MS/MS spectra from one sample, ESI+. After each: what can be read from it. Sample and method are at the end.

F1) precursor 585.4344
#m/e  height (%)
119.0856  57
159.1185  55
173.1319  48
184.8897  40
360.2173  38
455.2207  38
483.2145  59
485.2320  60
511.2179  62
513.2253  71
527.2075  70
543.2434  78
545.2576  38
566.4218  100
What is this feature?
Fragments with one fitting formula: 119.0856 C9H11+. No formula scored well. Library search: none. tR 564 s.

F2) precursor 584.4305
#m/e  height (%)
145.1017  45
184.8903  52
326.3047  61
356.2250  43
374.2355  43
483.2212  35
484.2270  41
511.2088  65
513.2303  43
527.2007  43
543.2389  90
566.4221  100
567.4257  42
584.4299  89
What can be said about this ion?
Precursor loses H2O to 566.4221. Fragments with one fitting formula: 145.1017 C11H13+. No formula scored well. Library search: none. tR 567 s.

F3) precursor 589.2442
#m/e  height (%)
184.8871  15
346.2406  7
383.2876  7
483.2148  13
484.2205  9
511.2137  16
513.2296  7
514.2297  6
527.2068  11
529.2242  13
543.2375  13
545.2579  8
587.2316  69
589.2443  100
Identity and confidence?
Ion formula probably C35H33N4O5+. tR 590 s.

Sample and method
Organism: Kyphosus hawaiiensis
MS platform: maXis
Preparation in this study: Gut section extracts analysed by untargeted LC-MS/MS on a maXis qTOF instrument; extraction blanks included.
Setting: farmed
Material: gut (foregut or midgut)
Treatment: Sargassum diet
Dataset: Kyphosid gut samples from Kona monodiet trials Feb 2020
